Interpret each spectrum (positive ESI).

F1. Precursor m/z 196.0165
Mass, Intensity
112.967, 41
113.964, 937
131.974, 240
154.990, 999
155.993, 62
Likely inorganic or metal-containing ion. tR 3.3 min.

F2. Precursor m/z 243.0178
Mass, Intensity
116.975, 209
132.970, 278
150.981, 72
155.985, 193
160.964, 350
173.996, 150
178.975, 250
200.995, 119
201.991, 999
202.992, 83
Likely inorganic or metal-containing ion. tR 3.3 min.

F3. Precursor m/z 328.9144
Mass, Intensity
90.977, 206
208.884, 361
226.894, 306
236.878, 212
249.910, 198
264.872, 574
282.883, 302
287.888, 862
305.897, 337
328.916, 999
Likely inorganic or metal-containing ion. tR 3.3 min.

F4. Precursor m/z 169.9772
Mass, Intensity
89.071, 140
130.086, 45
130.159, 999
No annotation. tR 3.3 min.

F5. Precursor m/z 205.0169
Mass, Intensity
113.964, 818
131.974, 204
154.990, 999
Probably not a sample metabolite as such: iron adduct ion, FeC7H9N4+. tR 3.3 min.

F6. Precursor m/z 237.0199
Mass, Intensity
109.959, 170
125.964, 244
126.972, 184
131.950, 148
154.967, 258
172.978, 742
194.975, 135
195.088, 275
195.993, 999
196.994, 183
Likely inorganic or metal-containing ion. tR 3.3 min.

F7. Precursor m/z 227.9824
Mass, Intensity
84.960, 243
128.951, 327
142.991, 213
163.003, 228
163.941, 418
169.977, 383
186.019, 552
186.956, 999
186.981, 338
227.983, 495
Likely inorganic or metal-containing ion. tR 3.3 min.

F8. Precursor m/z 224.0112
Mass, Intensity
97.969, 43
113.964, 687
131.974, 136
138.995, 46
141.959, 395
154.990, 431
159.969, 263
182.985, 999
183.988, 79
Likely inorganic or metal-containing ion. tR 3.3 min.

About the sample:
Instrument: Q Exactive
Run type: blank
Method: C18 RP-UHPLC, Q Exactive, positive mode
Tags: Urine, Plasma, metabolomics
